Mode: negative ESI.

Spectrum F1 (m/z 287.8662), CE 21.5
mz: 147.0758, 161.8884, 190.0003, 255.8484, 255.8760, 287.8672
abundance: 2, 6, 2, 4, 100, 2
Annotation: Likely inorganic or metal-containing ion. This scan alone may not settle the call. tR 35.4 min.

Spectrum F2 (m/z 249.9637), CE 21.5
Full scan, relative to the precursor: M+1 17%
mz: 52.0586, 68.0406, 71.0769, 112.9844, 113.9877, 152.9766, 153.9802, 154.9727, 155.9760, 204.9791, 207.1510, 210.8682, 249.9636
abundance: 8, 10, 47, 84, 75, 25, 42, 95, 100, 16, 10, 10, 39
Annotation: Likely inorganic or metal-containing ion. tR 35.4 min.

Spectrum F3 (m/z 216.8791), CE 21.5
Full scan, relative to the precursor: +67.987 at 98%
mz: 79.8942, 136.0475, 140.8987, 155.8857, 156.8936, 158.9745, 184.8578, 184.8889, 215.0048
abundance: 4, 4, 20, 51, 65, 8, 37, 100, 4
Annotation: Likely inorganic or metal-containing ion. tR 35.4 min.

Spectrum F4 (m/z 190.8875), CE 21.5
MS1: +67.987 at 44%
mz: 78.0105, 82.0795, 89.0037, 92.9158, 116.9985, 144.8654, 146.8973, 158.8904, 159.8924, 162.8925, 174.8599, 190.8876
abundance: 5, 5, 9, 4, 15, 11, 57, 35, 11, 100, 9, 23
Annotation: Likely inorganic or metal-containing ion. tR 35.4 min.

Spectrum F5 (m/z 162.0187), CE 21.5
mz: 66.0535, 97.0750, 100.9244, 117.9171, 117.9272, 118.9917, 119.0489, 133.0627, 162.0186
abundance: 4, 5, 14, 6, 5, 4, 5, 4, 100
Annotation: Likely inorganic or metal-containing ion. tR 35.5 min.

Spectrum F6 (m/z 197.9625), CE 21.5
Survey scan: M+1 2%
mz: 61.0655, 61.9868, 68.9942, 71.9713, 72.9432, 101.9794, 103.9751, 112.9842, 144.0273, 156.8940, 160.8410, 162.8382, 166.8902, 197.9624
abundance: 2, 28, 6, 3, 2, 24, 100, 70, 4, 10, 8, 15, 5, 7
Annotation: Likely inorganic or metal-containing ion. tR 35.5 min.

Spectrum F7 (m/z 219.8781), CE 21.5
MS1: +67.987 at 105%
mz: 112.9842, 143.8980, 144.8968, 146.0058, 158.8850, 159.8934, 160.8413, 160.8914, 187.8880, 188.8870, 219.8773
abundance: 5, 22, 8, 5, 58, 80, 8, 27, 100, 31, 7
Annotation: Likely inorganic or metal-containing ion. tR 35.4 min.

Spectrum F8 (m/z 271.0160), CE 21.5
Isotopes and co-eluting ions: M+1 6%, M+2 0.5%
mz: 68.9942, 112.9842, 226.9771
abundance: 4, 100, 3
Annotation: Likely inorganic or metal-containing ion. tR 35.5 min.

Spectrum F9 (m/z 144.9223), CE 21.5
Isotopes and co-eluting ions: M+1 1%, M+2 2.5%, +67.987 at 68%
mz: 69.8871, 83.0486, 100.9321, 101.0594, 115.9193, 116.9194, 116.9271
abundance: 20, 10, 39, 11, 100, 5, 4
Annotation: Likely inorganic or metal-containing ion. tR 35.5 min.

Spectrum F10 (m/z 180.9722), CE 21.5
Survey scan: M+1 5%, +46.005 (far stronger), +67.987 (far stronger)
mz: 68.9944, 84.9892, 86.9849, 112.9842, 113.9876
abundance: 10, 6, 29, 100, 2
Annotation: Likely inorganic or metal-containing ion. tR 35.5 min.

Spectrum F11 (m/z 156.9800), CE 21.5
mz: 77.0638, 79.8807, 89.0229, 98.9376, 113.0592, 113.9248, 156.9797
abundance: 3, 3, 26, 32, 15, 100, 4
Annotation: Likely inorganic or metal-containing ion. The spectrum may be mixed. tR 35.4 min.

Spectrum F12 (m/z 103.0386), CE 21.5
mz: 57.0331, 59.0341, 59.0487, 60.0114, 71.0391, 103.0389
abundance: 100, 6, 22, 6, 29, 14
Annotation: Losses from the precursor: CO2 to 59.0487, CH2O2 to 57.0331. No formula scored well. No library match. tR 35.4 min.

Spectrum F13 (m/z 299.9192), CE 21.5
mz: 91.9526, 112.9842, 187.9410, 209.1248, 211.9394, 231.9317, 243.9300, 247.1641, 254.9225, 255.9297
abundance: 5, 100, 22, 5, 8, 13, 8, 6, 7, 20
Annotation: Likely inorganic or metal-containing ion. The spectrum may be mixed. tR 35.4 min.

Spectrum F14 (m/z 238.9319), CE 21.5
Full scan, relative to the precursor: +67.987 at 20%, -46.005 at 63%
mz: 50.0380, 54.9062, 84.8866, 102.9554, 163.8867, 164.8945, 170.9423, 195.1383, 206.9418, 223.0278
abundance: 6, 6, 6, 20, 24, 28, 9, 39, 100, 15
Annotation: Likely inorganic or metal-containing ion. tR 35.5 min.

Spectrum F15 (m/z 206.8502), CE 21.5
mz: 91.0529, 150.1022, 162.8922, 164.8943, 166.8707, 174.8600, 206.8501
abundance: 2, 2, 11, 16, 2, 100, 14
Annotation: Likely inorganic or metal-containing ion. tR 35.4 min.

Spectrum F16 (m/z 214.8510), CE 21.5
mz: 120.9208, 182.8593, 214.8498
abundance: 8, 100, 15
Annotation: Likely inorganic or metal-containing ion. This scan alone may not settle the call. The spectrum may be mixed. tR 35.5 min.

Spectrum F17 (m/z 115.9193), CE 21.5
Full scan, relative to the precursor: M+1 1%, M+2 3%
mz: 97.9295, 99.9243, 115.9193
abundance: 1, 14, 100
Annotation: Likely inorganic or metal-containing ion. This scan alone may not settle the call. tR 35.5 min.

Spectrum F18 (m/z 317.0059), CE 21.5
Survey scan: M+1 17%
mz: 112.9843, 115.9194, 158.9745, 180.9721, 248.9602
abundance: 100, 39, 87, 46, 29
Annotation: Likely inorganic or metal-containing ion. tR 35.4 min.

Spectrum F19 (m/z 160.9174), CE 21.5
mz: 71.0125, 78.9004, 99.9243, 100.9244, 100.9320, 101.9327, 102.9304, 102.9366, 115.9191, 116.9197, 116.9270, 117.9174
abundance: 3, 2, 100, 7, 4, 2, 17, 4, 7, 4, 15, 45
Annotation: Likely inorganic or metal-containing ion. The spectrum may be mixed. tR 35.5 min.

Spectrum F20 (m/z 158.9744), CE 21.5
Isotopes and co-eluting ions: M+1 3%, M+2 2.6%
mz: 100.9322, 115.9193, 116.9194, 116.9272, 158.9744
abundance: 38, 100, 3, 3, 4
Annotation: Likely inorganic or metal-containing ion. tR 35.4 min.

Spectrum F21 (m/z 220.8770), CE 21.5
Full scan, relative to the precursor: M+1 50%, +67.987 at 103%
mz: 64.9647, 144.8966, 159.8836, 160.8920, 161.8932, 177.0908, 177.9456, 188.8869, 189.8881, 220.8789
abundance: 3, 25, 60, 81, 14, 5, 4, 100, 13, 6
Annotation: Likely inorganic or metal-containing ion. tR 35.4 min.

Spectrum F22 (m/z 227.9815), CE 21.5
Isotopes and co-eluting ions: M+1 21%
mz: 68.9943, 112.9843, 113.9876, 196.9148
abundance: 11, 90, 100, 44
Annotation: Likely inorganic or metal-containing ion. tR 35.5 min.

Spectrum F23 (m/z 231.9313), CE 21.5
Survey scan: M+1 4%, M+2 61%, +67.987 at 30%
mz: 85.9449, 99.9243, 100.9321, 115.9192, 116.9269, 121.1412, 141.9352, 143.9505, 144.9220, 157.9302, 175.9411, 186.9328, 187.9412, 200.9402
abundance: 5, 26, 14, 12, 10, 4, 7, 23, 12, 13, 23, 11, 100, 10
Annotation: Likely inorganic or metal-containing ion. tR 35.5 min.

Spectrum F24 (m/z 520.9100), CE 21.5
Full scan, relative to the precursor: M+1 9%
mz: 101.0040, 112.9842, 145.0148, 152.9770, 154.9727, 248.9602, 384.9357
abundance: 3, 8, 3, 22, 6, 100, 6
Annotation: Likely inorganic or metal-containing ion. tR 35.4 min.

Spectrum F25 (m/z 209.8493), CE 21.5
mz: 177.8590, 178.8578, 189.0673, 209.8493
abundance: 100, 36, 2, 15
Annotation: Likely inorganic or metal-containing ion. This scan alone may not settle the call. tR 35.5 min.

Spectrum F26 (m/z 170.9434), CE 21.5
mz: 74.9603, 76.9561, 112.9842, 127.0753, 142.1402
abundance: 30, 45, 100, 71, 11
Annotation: Likely inorganic or metal-containing ion. The spectrum may be mixed. tR 35.4 min.

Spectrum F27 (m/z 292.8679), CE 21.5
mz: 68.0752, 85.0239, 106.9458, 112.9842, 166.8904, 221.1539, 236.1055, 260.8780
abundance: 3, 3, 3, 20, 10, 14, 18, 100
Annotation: Likely inorganic or metal-containing ion. tR 35.5 min.

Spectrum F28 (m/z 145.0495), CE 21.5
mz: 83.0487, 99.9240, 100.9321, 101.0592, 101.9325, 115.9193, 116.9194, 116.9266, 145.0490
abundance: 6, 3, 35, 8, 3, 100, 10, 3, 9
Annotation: Likely inorganic or metal-containing ion. The spectrum may be mixed. tR 35.4 min.

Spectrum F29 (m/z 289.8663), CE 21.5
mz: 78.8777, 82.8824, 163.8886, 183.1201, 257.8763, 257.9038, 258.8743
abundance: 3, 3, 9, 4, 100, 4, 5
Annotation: Likely inorganic or metal-containing ion. This scan alone may not settle the call. tR 35.4 min.

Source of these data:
Sample origin: Solanum lycopersicum
Mass spectrometer: Thermo Q Exactive Plus Orbitrap
Sample: method: C30 reversed phase, negative mode; strain: Moneymaker; material: roots; extract: isopropanol/chloroform/methanol lipid extraction; treatment: hypoxia (48 h waterlogging); chromatography: Reversed phase; Thermo Accucore C30 (150 x 2.1mm,2.6um)
Dataset: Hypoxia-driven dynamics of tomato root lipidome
